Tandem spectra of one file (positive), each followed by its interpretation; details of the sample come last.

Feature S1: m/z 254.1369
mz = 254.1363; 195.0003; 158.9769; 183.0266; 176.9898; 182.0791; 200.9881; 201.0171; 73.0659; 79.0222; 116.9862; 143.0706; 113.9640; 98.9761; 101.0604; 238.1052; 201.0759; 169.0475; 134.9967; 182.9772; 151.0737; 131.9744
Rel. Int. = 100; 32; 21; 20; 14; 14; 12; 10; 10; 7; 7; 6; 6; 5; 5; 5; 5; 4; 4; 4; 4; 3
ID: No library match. No formula scored well. Small ions: 101.0604 C5H9O2+, 73.0659 C4H9O+. Retention time: 2.9 min.

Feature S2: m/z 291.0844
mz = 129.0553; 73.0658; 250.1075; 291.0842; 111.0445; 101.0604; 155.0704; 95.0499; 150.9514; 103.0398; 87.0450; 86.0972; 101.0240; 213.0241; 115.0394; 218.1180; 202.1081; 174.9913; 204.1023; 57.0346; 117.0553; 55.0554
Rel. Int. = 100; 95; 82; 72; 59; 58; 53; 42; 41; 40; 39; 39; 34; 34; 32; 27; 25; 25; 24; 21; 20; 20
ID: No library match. No formula scored well. Small ions: 129.0553 C6H9O3+, 117.0553 C5H9O3+, 115.0394 C5H7O3+, 103.0398 C4H7O3+, 101.0604 C5H9O2+, 101.0240 C4H5O3+, 95.0499 C6H7O+, 87.0450 C4H7O2+, 86.0972 C5H12N+, 73.0658 C4H9O+, 57.0346 C3H5O+, 55.0554 C4H7+. Commonly read as 86.0972 (leucine or isoleucine immonium), though other structures fit. Retention time: 2.9 min.

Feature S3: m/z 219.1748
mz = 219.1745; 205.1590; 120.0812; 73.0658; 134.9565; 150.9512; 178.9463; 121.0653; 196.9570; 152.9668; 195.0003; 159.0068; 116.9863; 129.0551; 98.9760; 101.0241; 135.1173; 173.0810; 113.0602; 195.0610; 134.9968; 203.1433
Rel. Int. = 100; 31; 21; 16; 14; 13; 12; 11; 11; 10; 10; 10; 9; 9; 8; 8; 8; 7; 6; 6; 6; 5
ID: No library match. No formula scored well. Small ions: 135.1173 C10H15+, 73.0658 C4H9O+. Retention time: 2.9 min.

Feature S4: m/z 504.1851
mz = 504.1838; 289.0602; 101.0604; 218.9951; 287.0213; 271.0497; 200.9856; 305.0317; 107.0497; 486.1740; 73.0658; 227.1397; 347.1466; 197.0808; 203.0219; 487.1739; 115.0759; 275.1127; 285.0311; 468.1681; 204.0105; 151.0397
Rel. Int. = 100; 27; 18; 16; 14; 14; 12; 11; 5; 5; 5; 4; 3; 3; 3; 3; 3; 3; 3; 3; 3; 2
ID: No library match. No formula scored well. Small ions: 115.0759 C6H11O2+, 107.0497 C7H7O+, 101.0604 C5H9O2+, 73.0658 C4H9O+. Retention time: 2.9 min.

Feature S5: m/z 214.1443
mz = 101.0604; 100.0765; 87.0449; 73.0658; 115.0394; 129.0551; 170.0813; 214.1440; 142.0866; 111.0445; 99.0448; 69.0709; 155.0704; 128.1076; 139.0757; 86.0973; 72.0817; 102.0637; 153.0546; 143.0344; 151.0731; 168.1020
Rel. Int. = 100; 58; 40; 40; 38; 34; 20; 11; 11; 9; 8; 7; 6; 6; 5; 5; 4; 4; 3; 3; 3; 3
label = C5H9O2+; C5H10NO+; C4H7O2+; C4H9O+; C5H7O3+ loss of C6H13N; C6H9O3+ loss of C5H11N; C8H12NO3+ loss of C3H8; precursor; C7H12NO2+ loss of C4H8O; C6H7O2+; C5H7O2+; C5H9+; C8H11O3+ loss of C3H9N; C7H14NO+ loss of C4H6O2; C8H11O2+ loss of C3H9NO; C5H12N+; C4H10N+; -; -; -; -; -
ID: Ion formula probably C11H20NO3+. (p = 0.77). Retention time: 2.9 min.

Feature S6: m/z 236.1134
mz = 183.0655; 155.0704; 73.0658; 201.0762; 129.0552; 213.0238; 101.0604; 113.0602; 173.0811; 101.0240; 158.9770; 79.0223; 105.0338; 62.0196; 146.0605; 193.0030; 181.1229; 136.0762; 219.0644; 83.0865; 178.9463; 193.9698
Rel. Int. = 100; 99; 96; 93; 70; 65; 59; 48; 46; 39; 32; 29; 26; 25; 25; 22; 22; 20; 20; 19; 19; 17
label = C9H11O4+ loss of 2 H2O + NH3; C8H11O3+ loss of CH7NO3; C4H9O+; C9H13O5+ loss of H2O + NH3; C6H9O3+; -; C5H9O2+; C6H9O2+; C8H13O4+ loss of CH5NO2; C4H5O3+; -; -; C7H5O+; -; -; -; -; -; -; C6H11+; -; -
ID: Ion formula probably C9H18NO6+. (p = 0.83). Retention time: 2.9 min.

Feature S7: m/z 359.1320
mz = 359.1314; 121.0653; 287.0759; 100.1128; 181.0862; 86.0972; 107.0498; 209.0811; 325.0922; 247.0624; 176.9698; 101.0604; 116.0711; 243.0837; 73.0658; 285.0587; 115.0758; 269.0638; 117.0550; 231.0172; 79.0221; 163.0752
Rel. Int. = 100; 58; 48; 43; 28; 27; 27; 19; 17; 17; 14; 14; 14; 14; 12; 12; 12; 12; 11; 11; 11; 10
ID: Reads as metal adduct ion. (p = 0.53). Retention time: 2.9 min.

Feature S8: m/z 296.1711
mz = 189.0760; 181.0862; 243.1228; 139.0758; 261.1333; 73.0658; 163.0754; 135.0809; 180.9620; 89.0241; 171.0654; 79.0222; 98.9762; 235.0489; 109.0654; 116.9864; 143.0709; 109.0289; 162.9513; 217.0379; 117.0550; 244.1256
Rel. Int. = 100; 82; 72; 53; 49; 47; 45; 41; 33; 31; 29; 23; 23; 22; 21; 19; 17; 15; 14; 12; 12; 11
label = -; C10H13O3+; C12H19O5+ loss of 2 H2O + NH3; C8H11O2+; C12H21O6+ loss of H2O + NH3; C4H9O+; C10H11O2+; C9H11O+; -; C3H5O3+; -; -; -; -; C7H9O+; -; C7H11O3+; C6H5O2+; -; -; C5H9O3+; -
ID: Likely formula C12H22O7 ([M+NH4]+, ion C12H26NO7+). (p = 0.83). Retention time: 2.9 min.

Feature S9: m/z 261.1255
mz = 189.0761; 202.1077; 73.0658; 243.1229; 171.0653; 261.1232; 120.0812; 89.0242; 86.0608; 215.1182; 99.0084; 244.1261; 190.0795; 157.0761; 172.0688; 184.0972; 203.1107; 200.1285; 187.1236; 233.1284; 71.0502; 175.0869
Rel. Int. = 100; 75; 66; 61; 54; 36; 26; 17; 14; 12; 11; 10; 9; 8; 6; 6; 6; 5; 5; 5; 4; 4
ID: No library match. No formula scored well. Small ions: 120.0812 C8H10N+, 99.0084 C4H3O3+, 89.0242 C3H5O3+, 86.0608 C4H8NO+, 73.0658 C4H9O+. Commonly read as 120.0812 (phenylalanine immonium), though other structures fit. Retention time: 2.9 min.

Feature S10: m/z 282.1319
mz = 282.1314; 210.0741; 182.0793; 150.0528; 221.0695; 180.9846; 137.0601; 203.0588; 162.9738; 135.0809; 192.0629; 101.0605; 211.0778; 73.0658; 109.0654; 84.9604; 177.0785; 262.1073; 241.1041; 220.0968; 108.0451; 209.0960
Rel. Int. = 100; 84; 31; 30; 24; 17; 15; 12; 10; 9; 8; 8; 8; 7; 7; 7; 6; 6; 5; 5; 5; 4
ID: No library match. No formula scored well. Small ions: 109.0654 C7H9O+, 101.0605 C5H9O2+, 73.0658 C4H9O+. Retention time: 2.9 min.

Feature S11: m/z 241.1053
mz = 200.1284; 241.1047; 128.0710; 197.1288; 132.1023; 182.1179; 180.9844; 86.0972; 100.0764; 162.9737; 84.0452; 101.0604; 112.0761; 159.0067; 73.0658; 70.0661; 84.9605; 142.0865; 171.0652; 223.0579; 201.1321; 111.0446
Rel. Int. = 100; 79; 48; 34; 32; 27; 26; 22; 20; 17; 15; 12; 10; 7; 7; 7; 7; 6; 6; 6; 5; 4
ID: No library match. No formula scored well. Small ions: 101.0604 C5H9O2+, 100.0764 C5H10NO+, 86.0972 C5H12N+, 84.0452 C4H6NO+, 73.0658 C4H9O+, 70.0661 C4H8N+. Commonly read as 86.0972 (leucine or isoleucine immonium), 84.0452 (glutamate or glutamine fragment), though other structures fit. Retention time: 3.0 min.

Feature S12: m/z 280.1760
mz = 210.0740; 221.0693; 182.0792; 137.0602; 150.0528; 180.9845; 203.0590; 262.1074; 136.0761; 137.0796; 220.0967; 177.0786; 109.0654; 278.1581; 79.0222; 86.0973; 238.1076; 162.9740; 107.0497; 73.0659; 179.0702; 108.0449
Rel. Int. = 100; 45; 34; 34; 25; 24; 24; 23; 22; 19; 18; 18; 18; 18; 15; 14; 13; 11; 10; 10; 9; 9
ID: Ion formula probably C12H26NO6+. This scan alone may not settle the call. Some main peaks are unassigned, so the spectrum may be mixed. Retention time: 3.0 min.

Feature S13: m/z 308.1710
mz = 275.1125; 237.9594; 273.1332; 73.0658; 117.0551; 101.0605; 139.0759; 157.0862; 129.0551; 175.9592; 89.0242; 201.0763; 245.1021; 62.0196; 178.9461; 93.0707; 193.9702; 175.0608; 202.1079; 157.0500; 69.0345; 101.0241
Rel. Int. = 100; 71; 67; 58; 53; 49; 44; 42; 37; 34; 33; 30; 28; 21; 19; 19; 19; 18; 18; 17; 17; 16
label = -; -; C13H21O6+ loss of H2O + NH3; C4H9O+; C5H9O3+; C5H9O2+; C8H11O2+; C8H13O3+; C6H9O3+; -; C3H5O3+; -; C11H17O6+ loss of C2H9NO; -; -; C7H9+; -; C7H11O5+; C9H16NO4+; C7H9O4+; C4H5O+; C4H5O3+
ID: Ion formula probably C13H26NO7+. This scan alone may not settle the call. (p = 0.67). Retention time: 3.0 min.

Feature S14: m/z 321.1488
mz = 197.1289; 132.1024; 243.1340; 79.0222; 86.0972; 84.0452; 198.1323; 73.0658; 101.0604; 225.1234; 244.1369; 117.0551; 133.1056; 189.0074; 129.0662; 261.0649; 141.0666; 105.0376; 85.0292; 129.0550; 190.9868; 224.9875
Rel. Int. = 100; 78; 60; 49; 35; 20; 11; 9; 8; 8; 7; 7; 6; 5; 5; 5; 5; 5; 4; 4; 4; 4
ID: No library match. No formula scored well. Small ions: 129.0662 C5H9N2O2+, 117.0551 C5H9O3+, 101.0604 C5H9O2+, 86.0972 C5H12N+, 84.0452 C4H6NO+, 73.0658 C4H9O+. Commonly read as 86.0972 (leucine or isoleucine immonium), 84.0452 (glutamate or glutamine fragment), though other structures fit. Retention time: 3.0 min.

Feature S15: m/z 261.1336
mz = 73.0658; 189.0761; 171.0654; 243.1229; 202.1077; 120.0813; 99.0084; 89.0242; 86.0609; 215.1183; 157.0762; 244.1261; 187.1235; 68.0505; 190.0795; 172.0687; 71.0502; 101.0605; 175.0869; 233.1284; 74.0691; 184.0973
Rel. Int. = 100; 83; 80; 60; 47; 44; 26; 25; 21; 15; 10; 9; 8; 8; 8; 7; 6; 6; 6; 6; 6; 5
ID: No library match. No formula scored well. Losses from the precursor: H2O to 243.1229. Small ions: 157.0762 C10H9N2+, 120.0813 C8H10N+, 101.0605 C5H9O2+, 99.0084 C4H3O3+, 89.0242 C3H5O3+, 86.0609 C4H8NO+, 73.0658 C4H9O+, 71.0502 C4H7O+, 68.0505 C4H6N+. Commonly read as 120.0813 (phenylalanine immonium), though other structures fit. Retention time: 3.0 min.

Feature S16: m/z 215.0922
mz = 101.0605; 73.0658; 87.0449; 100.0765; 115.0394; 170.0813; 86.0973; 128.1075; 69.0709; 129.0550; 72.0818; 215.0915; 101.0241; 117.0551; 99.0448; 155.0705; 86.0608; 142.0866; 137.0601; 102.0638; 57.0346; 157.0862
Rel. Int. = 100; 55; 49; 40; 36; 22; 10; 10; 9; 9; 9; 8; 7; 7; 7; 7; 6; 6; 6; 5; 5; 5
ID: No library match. No formula scored well. Small ions: 117.0551 C5H9O3+, 115.0394 C5H7O3+, 101.0605 C5H9O2+, 101.0241 C4H5O3+, 99.0448 C5H7O2+, 87.0449 C4H7O2+, 86.0608 C4H8NO+, 73.0658 C4H9O+, 72.0818 C4H10N+, 69.0709 C5H9+, 57.0346 C3H5O+. Retention time: 3.0 min.

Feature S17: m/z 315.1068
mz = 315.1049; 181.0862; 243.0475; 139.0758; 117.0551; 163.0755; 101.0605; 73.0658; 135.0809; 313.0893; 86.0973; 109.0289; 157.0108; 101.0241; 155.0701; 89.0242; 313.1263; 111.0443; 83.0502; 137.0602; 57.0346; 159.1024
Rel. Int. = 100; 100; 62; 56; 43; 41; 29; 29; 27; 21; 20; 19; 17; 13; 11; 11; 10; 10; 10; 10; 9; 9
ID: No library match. No formula scored well. Losses from the precursor: C6H8O6 to 139.0758. Small ions: 159.1024 C8H15O3+, 117.0551 C5H9O3+, 101.0605 C5H9O2+, 101.0241 C4H5O3+, 89.0242 C3H5O3+, 86.0973 C5H12N+, 83.0502 C5H7O+, 73.0658 C4H9O+, 57.0346 C3H5O+. Commonly read as 86.0973 (leucine or isoleucine immonium), though other structures fit. Retention time: 3.0 min.

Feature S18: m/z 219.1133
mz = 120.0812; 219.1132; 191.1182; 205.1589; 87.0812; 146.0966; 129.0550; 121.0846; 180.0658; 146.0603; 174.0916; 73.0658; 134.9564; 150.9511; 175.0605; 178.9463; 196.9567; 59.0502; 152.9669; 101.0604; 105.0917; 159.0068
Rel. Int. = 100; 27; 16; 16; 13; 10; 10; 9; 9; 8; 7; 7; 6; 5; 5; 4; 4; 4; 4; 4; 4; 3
label = C8H10N+ loss of C4H5NO2; precursor; C11H15N2O+ loss of CO; -; C5H11O+; C10H12N+ loss of C2H3NO2; -; -; -; C9H8NO+ loss of C3H7NO; C11H12NO+ loss of CH3NO; C4H9O+; -; -; -; -; -; -; -; -; -; -
ID: Likely formula C12H14N2O2 ([M+H]+, ion C12H15N2O2+). (p = 0.82). Retention time: 3.0 min.

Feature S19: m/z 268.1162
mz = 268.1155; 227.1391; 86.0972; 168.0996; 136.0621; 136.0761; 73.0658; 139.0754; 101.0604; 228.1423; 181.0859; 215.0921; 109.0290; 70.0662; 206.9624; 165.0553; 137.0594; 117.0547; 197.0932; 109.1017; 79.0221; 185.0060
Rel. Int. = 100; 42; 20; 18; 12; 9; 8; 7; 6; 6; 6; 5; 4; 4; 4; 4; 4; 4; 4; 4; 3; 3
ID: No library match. No formula scored well. Losses from the precursor: C5H7NO3 to 139.0754. Small ions: 117.0547 C5H9O3+, 109.1017 C8H13+, 101.0604 C5H9O2+, 86.0972 C5H12N+, 73.0658 C4H9O+, 70.0662 C4H8N+. Commonly read as 86.0972 (leucine or isoleucine immonium), though other structures fit. Retention time: 3.0 min.

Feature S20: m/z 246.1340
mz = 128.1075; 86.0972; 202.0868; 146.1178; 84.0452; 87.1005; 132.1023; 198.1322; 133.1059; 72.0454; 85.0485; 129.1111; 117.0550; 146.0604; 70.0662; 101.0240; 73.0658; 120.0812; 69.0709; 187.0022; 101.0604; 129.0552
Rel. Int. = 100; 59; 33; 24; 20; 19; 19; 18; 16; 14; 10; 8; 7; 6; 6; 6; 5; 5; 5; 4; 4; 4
label = C7H14NO+; C5H12N+; -; C7H16NO2+; C4H6NO+; -; C6H14NO2+; -; -; C3H6NO+; -; -; C5H9O3+; C9H8NO+; C4H8N+; C4H5O3+; C4H9O+; C8H10N+; C5H9+; -; -; -
ID: Ion formula probably C11H20NO5+. This scan alone may not settle the call. (p = 0.72). Retention time: 3.0 min.

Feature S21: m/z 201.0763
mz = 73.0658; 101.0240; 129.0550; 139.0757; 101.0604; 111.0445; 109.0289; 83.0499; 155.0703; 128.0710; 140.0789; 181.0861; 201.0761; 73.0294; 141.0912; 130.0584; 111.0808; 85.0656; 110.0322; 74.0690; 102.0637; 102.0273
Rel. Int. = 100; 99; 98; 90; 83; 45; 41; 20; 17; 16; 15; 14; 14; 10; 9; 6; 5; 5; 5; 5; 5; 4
label = C4H9O+; C4H5O3+; C6H9O3+ loss of C3H4O2; C8H11O2+ loss of CH2O3; C5H9O2+; C6H7O2+ loss of C3H6O3; C6H5O2+ loss of C3H8O3; C5H7O+; C8H11O3+ loss of CH2O2; -; -; -; precursor; C3H5O2+; -; -; C7H11O+ loss of C2H2O4; C5H9O+; -; -; -; -
ID: Ion formula probably C9H13O5+. (p = 0.82). Retention time: 3.0 min.

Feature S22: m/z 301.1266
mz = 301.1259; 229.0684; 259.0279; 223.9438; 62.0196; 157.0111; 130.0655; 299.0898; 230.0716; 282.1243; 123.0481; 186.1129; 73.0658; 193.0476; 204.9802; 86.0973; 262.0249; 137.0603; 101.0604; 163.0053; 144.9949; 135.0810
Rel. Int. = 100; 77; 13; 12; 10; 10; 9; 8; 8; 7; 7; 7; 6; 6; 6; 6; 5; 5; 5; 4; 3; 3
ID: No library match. No formula scored well. Small ions: 130.0655 C9H8N+, 101.0604 C5H9O2+, 86.0973 C5H12N+, 73.0658 C4H9O+. Retention time: 3.0 min.

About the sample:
Organism or sample type: Fusarium fujikuroi
MS platform: Q Exactive
Medium: low-nitrogen ICI medium (6 mM NH4NO3)
Material: culture extract
Treatment: unconditioned medium control
Data set: Fusarium
